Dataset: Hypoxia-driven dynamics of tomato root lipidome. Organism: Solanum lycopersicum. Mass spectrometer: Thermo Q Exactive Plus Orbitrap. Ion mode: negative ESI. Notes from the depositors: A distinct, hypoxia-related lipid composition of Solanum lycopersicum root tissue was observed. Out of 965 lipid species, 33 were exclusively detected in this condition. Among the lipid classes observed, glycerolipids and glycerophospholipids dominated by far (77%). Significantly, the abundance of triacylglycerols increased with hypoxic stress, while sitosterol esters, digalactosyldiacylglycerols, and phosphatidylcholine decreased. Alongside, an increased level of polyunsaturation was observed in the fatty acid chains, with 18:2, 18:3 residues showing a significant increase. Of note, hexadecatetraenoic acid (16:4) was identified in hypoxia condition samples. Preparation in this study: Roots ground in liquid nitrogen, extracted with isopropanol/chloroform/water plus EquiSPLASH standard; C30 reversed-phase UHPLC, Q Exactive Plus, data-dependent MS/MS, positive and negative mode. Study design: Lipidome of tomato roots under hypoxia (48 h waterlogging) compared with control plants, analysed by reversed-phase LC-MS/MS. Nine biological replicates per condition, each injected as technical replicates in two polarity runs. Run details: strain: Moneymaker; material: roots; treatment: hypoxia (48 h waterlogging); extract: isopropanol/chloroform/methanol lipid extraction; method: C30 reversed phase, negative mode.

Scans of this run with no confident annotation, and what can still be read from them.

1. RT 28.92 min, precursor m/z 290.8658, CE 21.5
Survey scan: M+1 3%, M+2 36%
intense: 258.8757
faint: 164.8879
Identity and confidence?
Reads as inorganic or metal-containing ion. A better scan would help confirm this.

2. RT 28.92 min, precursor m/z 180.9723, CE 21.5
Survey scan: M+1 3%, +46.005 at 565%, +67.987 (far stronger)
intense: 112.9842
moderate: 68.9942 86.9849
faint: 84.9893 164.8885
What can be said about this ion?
Reads as inorganic or metal-containing ion.

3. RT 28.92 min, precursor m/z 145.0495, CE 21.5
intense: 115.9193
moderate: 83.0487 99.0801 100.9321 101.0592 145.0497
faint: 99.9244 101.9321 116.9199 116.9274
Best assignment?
Reads as inorganic or metal-containing ion. A better scan would help confirm this. The spectrum may be mixed.

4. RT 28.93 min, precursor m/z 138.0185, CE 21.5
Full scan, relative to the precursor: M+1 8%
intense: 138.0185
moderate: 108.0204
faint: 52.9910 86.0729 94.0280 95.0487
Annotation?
Losses from the precursor: CO2 to 94.0280. No formula scored well. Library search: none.

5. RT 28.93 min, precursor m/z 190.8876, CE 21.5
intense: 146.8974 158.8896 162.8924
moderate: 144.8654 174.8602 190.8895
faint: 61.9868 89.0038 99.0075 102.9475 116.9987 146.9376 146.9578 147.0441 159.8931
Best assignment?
Reads as inorganic or metal-containing ion. The spectrum may be mixed.

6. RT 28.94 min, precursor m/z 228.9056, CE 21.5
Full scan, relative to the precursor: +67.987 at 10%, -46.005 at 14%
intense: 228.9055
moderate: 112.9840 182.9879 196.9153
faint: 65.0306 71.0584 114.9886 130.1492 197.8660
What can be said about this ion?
Reads as inorganic or metal-containing ion.

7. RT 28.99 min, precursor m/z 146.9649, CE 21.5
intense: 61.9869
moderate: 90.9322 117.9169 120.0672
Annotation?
Reads as inorganic or metal-containing ion.

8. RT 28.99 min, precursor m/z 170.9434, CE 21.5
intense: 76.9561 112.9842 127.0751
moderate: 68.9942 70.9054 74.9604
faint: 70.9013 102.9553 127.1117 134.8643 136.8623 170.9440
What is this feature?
Reads as inorganic or metal-containing ion. The spectrum may be mixed.

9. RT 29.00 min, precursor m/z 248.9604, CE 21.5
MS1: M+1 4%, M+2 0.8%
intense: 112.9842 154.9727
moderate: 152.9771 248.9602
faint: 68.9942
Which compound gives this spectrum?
Reads as inorganic or metal-containing ion.

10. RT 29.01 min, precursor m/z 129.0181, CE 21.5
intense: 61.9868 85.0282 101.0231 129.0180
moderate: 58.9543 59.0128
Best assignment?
Losses from the precursor: CO to 101.0231, CO2 to 85.0282. No formula scored well. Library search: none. The spectrum may be mixed.

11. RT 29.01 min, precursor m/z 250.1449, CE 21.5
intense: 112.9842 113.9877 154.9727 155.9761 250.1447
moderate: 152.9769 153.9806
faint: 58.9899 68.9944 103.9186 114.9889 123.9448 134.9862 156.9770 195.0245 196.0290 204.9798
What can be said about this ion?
Reads as inorganic or metal-containing ion. The spectrum may be mixed.

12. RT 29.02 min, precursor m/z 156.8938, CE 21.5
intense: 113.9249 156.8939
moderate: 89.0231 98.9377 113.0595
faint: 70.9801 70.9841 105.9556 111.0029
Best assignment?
Reads as inorganic or metal-containing ion. The spectrum may be mixed.

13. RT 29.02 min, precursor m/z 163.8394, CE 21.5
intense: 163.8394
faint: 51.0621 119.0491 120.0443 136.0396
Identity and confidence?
Reads as inorganic or metal-containing ion. A better scan would help confirm this.

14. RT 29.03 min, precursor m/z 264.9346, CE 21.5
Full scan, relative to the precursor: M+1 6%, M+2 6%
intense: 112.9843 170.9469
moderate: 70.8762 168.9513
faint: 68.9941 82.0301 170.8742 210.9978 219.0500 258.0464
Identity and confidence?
Reads as inorganic or metal-containing ion.

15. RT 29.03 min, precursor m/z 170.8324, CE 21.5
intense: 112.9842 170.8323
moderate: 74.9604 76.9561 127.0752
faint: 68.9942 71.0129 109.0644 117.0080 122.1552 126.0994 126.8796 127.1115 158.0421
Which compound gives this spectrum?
Reads as inorganic or metal-containing ion. The spectrum may be mixed.

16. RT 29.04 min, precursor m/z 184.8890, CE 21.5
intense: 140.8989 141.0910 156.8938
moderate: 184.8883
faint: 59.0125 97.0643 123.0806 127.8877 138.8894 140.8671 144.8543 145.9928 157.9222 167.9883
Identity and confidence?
Losses from the precursor: CO to 156.8938, CO2 to 140.8989. No formula scored well. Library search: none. The spectrum may be mixed.

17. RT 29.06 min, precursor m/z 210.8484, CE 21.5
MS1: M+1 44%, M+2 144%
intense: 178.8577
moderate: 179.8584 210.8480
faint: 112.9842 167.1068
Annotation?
Reads as inorganic or metal-containing ion.

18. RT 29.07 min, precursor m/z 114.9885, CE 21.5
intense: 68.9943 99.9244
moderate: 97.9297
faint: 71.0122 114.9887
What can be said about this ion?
Reads as inorganic or metal-containing ion. A better scan would help confirm this. The spectrum may be mixed.

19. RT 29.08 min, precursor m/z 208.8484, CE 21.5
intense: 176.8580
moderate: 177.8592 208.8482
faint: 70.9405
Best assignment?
Reads as inorganic or metal-containing ion.
